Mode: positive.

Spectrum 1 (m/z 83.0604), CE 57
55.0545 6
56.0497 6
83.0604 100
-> C4H7N2+; most likely C4H6N2 as [M+H]+. No structure assigned. It comes off at 4.8 min.

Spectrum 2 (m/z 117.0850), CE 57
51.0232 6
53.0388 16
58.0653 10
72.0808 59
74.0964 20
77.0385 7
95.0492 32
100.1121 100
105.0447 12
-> No formula scored well. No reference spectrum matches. It comes off at 4.8 min.

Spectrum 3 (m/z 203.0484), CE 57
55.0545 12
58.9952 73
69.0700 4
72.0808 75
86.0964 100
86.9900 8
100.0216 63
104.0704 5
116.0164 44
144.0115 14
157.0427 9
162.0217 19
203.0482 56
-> Ion formula C7H11N2O3S+; adduct and structure open. Class: Carboxylic acids and derivatives. The spectrum may be mixed. It comes off at 4.8 min.
Fragment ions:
  55.0545 = C4H7+
  58.9952 = C2H3S+
  72.0808 = C4H10N+
  86.9900 = C3H3OS+
  100.0216 = C4H6NS+
  104.0704 = C4H10NO2+ (C3HNOS lost)
  116.0164 = C4H6NOS+ (C3H5NO2 lost)
  144.0115 = C5H6NO2S+ (C2H5NO lost)
  157.0427 = C6H9N2OS+ (CH2O2 lost)
  162.0217 = C5H8NO3S+ (C2H3N lost)
  203.0482 = C7H11N2O3S+ precursor
Chance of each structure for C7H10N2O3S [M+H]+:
  CC1=NC(C(=O)NCC(=O)O)CS1 (in silico): 0.18
  other: 0.82

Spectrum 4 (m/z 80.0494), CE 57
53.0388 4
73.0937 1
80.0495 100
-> Ion formula C5H6N+; adduct and structure open. Possibly formed in the source. It comes off at 4.8 min.
Fragment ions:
  53.0388 = C4H5+ (HCN lost)
  80.0495 = C5H6N+ precursor

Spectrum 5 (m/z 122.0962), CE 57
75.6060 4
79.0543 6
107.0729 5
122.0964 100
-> C8H12N+; most likely C8H11N as [M+H]+. No structure assigned. A better scan would help confirm this. It comes off at 4.9 min.
Fragment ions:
  79.0543 = C6H7+ (C2H5N lost)
  107.0729 = C7H9N+•
  122.0964 = C8H12N+ precursor
Chance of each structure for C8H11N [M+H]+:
  2,5-Xylidine, Cc1ccc(C)c(N)c1: 0.28
  3,5-Xylidine, Cc1cc(C)cc(N)c1: 0.11
  2,6-Xylidine, Cc1cccc(C)c1N: 0.09
  2,4,6-Trimethylpyridine, Cc1cc(C)nc(C)c1: 0.08
  other: 0.44

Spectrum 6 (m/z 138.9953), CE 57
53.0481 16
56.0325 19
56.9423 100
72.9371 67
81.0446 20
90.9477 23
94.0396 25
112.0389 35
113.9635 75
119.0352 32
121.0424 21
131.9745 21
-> Reads as inorganic or metal-containing ion. It comes off at 4.8 min.

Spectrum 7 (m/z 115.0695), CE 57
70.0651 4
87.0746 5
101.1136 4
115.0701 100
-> Ion formula C4H8N3O+; adduct and structure open. The selected precursor is its M+1 isotope peak. It comes off at 4.9 min.

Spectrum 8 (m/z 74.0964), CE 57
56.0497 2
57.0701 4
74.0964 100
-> Ion formula C4H12N+; adduct and structure open. Class: Organonitrogen compounds. It comes off at 4.8 min.
Fragment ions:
  57.0701 = C4H9+ (NH3 lost)
  74.0964 = C4H12N+ precursor

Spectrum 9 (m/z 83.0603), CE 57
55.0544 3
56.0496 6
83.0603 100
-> C4H7N2+; most likely C4H6N2 as [M+H]+. No structure assigned. It comes off at 4.9 min.
Fragment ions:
  56.0496 = C3H6N+ (HCN lost)
  83.0603 = C4H7N2+ precursor
Chance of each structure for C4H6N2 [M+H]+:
  Fomepizole, Cc1cn[nH]c1: 0.35
  4-methylimidazole, Cc1cnc[nH]1: 0.05
  N-methylpyrazole, Cn1cccn1: 0.04
  5-methyl-1H-pyrazole, Cc1ccn[nH]1: 0.03
  1-Methylimidazole, Cn1ccnc1: 0.03
  other: 0.50

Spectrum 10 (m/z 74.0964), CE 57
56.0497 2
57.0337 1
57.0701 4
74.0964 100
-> Ion formula C4H12N+; adduct and structure open. Class: Organonitrogen compounds. It comes off at 4.9 min.
Fragment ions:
  57.0701 = C4H9+ (NH3 lost)
  74.0964 = C4H12N+ precursor

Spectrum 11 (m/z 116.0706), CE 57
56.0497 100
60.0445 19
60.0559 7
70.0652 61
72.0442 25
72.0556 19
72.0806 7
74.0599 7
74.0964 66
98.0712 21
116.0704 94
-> [M+H]+ of C5H9NO2; best candidate, uncertain: Proline, O=C(O)C1CCCN1. It comes off at 4.8 min.
Fragment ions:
  56.0497 = C3H6N+ (C2H4O2 lost)
  60.0445 = C2H6NO+ (C3H4O lost)
  70.0652 = C4H8N+ (CH2O2 lost)
  72.0442 = C3H6NO+ (C2H4O lost)
  72.0806 = C4H10N+ (CO2 lost)
  74.0599 = C3H8NO+ (C2H2O lost)
  116.0704 = C5H10NO2+ precursor
Chance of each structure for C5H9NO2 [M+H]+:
  Proline, O=C(O)C1CCCN1: 0.60
  other: 0.40

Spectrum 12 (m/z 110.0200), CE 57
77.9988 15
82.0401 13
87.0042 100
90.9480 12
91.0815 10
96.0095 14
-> Probably not a sample metabolite as such: magnesium adduct ion, MgC2H4N3O+. It comes off at 4.9 min.

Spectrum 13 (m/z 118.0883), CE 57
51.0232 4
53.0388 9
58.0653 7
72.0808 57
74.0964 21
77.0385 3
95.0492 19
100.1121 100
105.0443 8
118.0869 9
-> By mass alone: 58.0653 C3H8N+. No formula scored well. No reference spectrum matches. The spectrum may be mixed. It comes off at 4.8 min.

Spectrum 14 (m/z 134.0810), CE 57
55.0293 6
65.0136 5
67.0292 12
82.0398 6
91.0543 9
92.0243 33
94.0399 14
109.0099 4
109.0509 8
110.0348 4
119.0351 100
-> Ion formula C5H12NO3+; adduct and structure open. A better scan would help confirm this. Some main peaks are unassigned, so the spectrum may be mixed. It comes off at 4.9 min.

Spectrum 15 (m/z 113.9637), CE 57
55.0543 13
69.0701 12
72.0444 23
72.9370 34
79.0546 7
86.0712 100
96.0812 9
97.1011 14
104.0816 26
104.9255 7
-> Probably not a sample metabolite as such: iron adduct ion, FeC2H4NO+. A better scan would help confirm this. The spectrum may be mixed. It comes off at 4.8 min.

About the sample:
Species: Homo sapiens
MS platform: Thermo Q Exactive HF hybrid Orbitrap
Treatment: mock infection (DMEM only)
Time: 4 days
Material: A549 cells
Strain: A549
Run details: genotype: Human
Data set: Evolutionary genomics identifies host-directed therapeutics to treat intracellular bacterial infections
